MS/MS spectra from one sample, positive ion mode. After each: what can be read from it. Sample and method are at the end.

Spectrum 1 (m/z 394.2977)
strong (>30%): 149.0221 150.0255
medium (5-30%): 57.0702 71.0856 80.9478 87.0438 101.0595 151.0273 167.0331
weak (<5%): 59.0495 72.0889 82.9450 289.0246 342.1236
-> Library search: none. Formula: undetermined. Fragments with one fitting formula: 101.0595 C5H9O2+, 87.0438 C4H7O2+, 71.0856 C5H11+, 57.0702 C4H9+. Observed at 3.5 min.

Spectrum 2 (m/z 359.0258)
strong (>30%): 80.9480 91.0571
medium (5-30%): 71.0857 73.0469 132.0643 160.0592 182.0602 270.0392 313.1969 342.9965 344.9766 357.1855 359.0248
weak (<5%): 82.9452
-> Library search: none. Formula: undetermined. Fragments with one fitting formula: 132.0643 C5H10NO3+, 71.0857 C5H11+. Observed at 3.0 min.

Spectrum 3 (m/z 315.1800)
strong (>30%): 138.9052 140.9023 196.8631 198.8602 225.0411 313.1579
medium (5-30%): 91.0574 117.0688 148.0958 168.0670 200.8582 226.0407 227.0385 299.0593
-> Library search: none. Formula: undetermined. Fragments with one fitting formula: 148.0958 C6H14NO3+. Observed at 2.9 min.

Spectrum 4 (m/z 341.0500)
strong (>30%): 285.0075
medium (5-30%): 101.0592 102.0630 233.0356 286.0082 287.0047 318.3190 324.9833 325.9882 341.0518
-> Likely siloxane background ion. Estimated probability 0.95. Observed at 2.2 min.

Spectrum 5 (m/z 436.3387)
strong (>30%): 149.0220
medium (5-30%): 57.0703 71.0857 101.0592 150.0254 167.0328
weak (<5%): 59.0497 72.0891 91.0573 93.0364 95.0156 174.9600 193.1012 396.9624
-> Likely formula C26H42O4 ([M+NH4]+, ion C26H46NO4+). Likely class: Benzene and substituted derivatives. Estimated probability 0.90. Observed at 2.3 min.
Structure candidates for C26H42O4 [M+NH4]+, most likely first: 0.11 Dinonyl phthalate, CCCCCCCCCOC(=O)c1ccccc1C(=O)OCCCCCCCCC; 0.05 Octyl decyl phthalate, CCCCCCCCCCOC(=O)c1ccccc1C(=O)OCCCCCCCC; 0.04 1-O-heptyl 2-O-undecyl benzene-1,2-dicarboxylate, CCCCCCCCCCCOC(=O)c1ccccc1C(=O)OCCCCCCC; 0.03 bis(2-ethylheptyl) benzene-1,2-dicarboxylate, CCCCCC(CC)COC(=O)c1ccccc1C(=O)OCC(CC)CCCCC; 0.77 none of these

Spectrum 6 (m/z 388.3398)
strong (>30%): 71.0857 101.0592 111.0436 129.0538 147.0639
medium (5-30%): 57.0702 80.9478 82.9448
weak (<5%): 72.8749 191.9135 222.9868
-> Assigned ions: 147.0639 C6H11O4+, 129.0538 C6H9O3+, 111.0436 C6H7O2+, 101.0592 C5H9O2+. [M+NH4]+ of C22H42O4, probably Di(2-ethylhexyl) adipate, CCCCC(CC)COC(=O)CCCCC(=O)OCC(CC)CCCC. Likely class: Fatty Acyls. Estimated probability 0.77. Observed at 3.4 min.
Structure candidates for C22H42O4 [M+NH4]+, most likely first: 0.77 Di(2-ethylhexyl) adipate, CCCCC(CC)COC(=O)CCCCC(=O)OCC(CC)CCCC; 0.23 none of these

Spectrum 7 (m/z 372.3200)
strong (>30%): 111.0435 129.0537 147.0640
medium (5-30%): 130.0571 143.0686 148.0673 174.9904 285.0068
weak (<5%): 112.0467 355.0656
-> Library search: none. Formula: undetermined. Fragments with one fitting formula: 129.0537 C6H9O3+, 111.0435 C6H7O2+. Observed at 2.4 min.

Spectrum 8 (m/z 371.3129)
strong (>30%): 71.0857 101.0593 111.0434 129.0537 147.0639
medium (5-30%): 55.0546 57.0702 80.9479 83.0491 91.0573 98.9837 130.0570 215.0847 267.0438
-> [M+H]+ of C22H42O4, probably Di(2-ethylhexyl) adipate, CCCCC(CC)COC(=O)CCCCC(=O)OCC(CC)CCCC. Likely class: Fatty Acyls. Estimated probability 0.87. Observed at 3.2 min.
Structure candidates for C22H42O4 [M+H]+, most likely first: 0.87 Di(2-ethylhexyl) adipate, CCCCC(CC)COC(=O)CCCCC(=O)OCC(CC)CCCC; 0.13 none of these

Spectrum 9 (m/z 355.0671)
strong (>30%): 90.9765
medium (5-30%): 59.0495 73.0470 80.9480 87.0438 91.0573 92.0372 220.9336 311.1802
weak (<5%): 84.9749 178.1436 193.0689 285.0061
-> Likely inorganic or metal-containing ion. Estimated probability 0.80. Observed at 2.6 min.

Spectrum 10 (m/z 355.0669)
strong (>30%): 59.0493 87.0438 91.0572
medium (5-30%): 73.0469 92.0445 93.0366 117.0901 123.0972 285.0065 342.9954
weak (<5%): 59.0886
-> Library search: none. Formula: undetermined. Fragments with one fitting formula: 117.0901 C6H13O2+, 87.0438 C4H7O2+, 59.0493 C3H7O+. Observed at 2.2 min.

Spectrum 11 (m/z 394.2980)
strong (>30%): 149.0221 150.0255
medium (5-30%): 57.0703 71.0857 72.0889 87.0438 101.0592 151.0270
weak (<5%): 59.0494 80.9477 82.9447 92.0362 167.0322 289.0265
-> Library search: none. Formula: undetermined. Fragments with one fitting formula: 101.0592 C5H9O2+, 87.0438 C4H7O2+, 71.0857 C5H11+. Observed at 3.3 min.

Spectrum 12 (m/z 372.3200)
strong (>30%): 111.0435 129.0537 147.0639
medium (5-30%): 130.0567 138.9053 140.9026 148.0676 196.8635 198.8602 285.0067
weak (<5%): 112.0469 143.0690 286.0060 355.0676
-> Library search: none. Formula: undetermined. Fragments with one fitting formula: 129.0537 C6H9O3+, 111.0435 C6H7O2+. Observed at 2.8 min.

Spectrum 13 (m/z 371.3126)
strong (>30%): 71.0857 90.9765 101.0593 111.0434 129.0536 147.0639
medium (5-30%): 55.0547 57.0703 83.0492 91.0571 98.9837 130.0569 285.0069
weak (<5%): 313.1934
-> [M+H]+ of C22H42O4, probably Di(2-ethylhexyl) adipate, CCCCC(CC)COC(=O)CCCCC(=O)OCC(CC)CCCC. Likely class: Fatty Acyls. Estimated probability 0.87. Observed at 2.6 min.
Structure candidates for C22H42O4 [M+H]+, most likely first: 0.87 Di(2-ethylhexyl) adipate, CCCCC(CC)COC(=O)CCCCC(=O)OCC(CC)CCCC; 0.13 none of these

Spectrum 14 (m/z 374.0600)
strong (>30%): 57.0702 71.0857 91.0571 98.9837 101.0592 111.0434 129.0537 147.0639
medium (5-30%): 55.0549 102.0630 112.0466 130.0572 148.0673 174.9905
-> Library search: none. Formula: undetermined. Fragments with one fitting formula: 129.0537 C6H9O3+, 111.0434 C6H7O2+, 101.0592 C5H9O2+, 71.0857 C5H11+, 57.0702 C4H9+. Observed at 2.5 min.

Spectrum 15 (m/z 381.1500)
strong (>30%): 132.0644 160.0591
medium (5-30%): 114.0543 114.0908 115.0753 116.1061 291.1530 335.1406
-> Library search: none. Formula: undetermined. Fragments with one fitting formula: 132.0644 C5H10NO3+, 116.1061 C6H14NO+, 115.0753 C6H11O2+, 114.0908 C6H12NO+, 114.0543 C5H8NO2+. Observed at 3.4 min.

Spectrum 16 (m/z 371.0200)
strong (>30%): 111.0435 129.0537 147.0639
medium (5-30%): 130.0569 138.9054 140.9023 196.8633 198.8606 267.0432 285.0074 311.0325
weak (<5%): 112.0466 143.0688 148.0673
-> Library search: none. Formula: undetermined. Fragments with one fitting formula: 129.0537 C6H9O3+, 111.0435 C6H7O2+. Observed at 3.0 min.

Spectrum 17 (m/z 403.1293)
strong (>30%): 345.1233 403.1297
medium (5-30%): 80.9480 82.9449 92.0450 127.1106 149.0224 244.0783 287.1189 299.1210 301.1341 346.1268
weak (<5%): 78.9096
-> Fragments: 345.1233 C12H22N2NaO8+, 301.1341 C11H22N2NaO6+, 299.1210 C13H19N2O6+, 287.1189 C10H20N2NaO6+, 244.0783 C8H15NNaO6+, 149.0224 C8H5O3+. Best ion formula, uncertain: C14H24N2NaO10+. Likely class: Carboxylic acids and derivatives. Estimated probability 0.64. Observed at 3.1 min.
Structure candidates for C14H24N2O10 [M+Na]+, most likely first: 0.27 EGTA, O=C(O)CN(CCOCCOCCN(CC(=O)O)CC(=O)O)CC(=O)O; 0.73 none of these

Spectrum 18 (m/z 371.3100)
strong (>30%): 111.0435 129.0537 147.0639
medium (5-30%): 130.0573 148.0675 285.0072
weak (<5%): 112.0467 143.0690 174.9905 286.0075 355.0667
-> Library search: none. Formula: undetermined. Fragments with one fitting formula: 129.0537 C6H9O3+, 111.0435 C6H7O2+. Observed at 2.5 min.

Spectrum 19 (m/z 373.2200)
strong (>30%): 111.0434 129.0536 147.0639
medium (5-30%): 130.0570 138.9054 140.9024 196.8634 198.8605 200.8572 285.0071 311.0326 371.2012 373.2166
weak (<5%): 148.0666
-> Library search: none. Candidate ion formulas, none certain: C19H33O7+ 0.15. Fragments with one fitting formula: 129.0536 C6H9O3+, 111.0434 C6H7O2+. Observed at 2.9 min.

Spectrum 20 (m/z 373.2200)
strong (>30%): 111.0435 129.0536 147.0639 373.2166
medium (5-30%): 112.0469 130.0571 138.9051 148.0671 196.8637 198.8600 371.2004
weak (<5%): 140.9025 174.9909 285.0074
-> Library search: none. Candidate ion formulas, none certain: C19H33O7+ 0.49. Fragments with one fitting formula: 129.0536 C6H9O3+, 111.0435 C6H7O2+. Observed at 3.5 min.

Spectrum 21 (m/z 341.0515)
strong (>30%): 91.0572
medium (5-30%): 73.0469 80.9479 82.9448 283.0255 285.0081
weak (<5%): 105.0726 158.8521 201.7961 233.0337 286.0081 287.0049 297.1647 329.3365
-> Likely siloxane background ion. This scan alone may not settle the call. Estimated probability 0.89. Observed at 2.9 min.

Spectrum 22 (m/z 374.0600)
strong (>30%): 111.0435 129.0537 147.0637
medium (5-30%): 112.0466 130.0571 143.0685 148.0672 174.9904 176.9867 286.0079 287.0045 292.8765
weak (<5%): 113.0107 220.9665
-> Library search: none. Formula: undetermined. Fragments with one fitting formula: 129.0537 C6H9O3+, 111.0435 C6H7O2+. Observed at 2.3 min.

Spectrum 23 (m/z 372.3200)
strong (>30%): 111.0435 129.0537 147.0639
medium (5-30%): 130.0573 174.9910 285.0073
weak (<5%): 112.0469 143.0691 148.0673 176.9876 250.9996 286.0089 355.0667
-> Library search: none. Formula: undetermined. Fragments with one fitting formula: 129.0537 C6H9O3+, 111.0435 C6H7O2+. Observed at 2.2 min.

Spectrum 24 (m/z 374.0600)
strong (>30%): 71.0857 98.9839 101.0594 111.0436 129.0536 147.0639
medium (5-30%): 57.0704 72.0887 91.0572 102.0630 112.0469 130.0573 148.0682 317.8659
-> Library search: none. Formula: undetermined. Fragments with one fitting formula: 129.0536 C6H9O3+, 111.0436 C6H7O2+, 101.0594 C5H9O2+, 71.0857 C5H11+. Observed at 2.2 min.

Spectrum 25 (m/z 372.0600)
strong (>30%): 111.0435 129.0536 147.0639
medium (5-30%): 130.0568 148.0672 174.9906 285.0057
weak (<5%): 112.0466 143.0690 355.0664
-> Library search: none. Formula: undetermined. Fragments with one fitting formula: 129.0536 C6H9O3+, 111.0435 C6H7O2+. Observed at 2.5 min.

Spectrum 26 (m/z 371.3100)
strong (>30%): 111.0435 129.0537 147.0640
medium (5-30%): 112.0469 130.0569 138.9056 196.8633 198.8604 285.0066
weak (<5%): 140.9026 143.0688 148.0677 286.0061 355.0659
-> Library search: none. Formula: undetermined. Fragments with one fitting formula: 129.0537 C6H9O3+, 111.0435 C6H7O2+. Observed at 2.8 min.

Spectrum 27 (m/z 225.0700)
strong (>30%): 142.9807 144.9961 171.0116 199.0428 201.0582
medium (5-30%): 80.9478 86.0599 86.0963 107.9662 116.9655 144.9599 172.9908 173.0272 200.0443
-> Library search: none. Formula: undetermined. Fragments with one fitting formula: 86.0599 C4H8NO+. Observed at 3.5 min.

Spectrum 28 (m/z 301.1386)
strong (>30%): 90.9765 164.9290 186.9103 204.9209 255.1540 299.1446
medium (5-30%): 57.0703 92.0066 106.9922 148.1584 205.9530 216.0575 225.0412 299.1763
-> Ion formula C16H22NaO4+; adduct and structure open. Another ion of the same compound would help confirm this. Observed at 2.6 min.

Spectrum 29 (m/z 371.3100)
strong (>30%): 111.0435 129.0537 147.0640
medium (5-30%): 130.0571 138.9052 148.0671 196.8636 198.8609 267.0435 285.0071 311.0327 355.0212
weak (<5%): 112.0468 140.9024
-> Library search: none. Formula: undetermined. Fragments with one fitting formula: 129.0537 C6H9O3+, 111.0435 C6H7O2+. Observed at 3.0 min.

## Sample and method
Source: Theonella swinhoei
Instrument: Q Exactive
Study design: Extracts of whole Theonella swinhoei (yellow chemotype) sponge were compared with two Entotheonella-enriched cell fractions obtained by differential centrifugation. The aim is to link the sponge's polyketides and modified peptides to the Entotheonella symbiont.
This injection: strain: yellow chemotype
Data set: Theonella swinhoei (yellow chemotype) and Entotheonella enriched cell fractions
